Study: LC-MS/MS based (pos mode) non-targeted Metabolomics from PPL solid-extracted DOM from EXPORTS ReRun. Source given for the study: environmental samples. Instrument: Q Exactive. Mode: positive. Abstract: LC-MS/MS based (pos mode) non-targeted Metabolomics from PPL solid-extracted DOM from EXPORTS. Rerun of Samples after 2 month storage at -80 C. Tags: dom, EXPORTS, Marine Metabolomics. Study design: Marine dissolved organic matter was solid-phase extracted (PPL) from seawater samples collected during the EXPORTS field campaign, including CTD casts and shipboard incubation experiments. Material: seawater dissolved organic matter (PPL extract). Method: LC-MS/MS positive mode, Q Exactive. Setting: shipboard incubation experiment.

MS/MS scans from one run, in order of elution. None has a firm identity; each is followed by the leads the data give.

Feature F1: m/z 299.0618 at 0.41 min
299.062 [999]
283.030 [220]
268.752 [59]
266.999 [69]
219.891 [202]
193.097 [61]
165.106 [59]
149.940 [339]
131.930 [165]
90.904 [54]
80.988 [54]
Likely inorganic or metal-containing ion.

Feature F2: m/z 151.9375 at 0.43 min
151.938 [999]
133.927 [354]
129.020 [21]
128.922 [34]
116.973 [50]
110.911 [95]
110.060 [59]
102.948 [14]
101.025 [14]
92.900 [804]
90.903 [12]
Likely inorganic or metal-containing ion.

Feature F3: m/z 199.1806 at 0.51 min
199.181 [222] <C11H23N2O+ (precursor)>
194.043 [295]
193.987 [13]
180.960 [26]
176.033 [119]
175.960 [13]
160.962 [16]
153.979 [20]
152.965 [13]
146.961 [18]
128.950 [24]
117.102 [26]
105.003 [33]
100.076 [271] <C5H10NO+ (C6H13N lost)>
98.060 [11]
86.993 [51]
84.960 [44]
83.086 [57] <C6H11+>
74.097 [999] <C4H12N+>
72.045 [65] <C3H6NO+>
68.983 [37]
55.055 [18]
Likely formula C11H22N2O ([M+H]+, ion C11H23N2O+). A better scan would help confirm this.
Chance of each structure for C11H22N2O [M+H]+: 0.26 3-cyclohexyl-1,1-diethylurea, CCN(CC)C(=O)NC1CCCCC1; 0.74 none of these

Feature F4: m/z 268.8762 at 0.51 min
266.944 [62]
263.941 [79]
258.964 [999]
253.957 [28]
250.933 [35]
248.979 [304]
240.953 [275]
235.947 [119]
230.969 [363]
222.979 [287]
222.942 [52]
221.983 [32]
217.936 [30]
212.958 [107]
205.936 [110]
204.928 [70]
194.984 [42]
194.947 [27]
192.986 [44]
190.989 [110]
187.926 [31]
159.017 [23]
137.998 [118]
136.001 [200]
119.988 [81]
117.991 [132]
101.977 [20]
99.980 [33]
Likely inorganic or metal-containing ion.

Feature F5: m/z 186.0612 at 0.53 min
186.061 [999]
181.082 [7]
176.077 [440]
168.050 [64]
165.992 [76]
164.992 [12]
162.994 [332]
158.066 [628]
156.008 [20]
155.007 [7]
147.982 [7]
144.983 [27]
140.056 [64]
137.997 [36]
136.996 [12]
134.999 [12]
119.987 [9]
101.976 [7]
Losses from the precursor: H2O to 168.050, CO to 158.066, CH2O2 to 140.056.

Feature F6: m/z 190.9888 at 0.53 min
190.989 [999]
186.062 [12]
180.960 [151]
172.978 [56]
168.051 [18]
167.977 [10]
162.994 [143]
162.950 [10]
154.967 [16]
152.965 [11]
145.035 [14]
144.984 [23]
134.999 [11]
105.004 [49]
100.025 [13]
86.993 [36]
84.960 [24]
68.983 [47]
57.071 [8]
Losses from the precursor: H2O to 172.978, CO to 162.994, 2 H2O to 154.967, CH2O2 to 144.984.

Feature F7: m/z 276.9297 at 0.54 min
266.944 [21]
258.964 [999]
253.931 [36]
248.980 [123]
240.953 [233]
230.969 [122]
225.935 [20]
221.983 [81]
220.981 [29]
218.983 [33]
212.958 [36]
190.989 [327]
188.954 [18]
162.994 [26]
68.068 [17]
Likely inorganic or metal-containing ion.

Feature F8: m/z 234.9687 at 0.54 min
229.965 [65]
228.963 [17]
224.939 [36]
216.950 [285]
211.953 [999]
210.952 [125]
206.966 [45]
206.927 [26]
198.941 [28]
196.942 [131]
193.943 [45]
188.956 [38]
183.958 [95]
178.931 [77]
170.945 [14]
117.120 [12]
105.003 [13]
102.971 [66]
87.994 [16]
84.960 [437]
Likely inorganic or metal-containing ion.
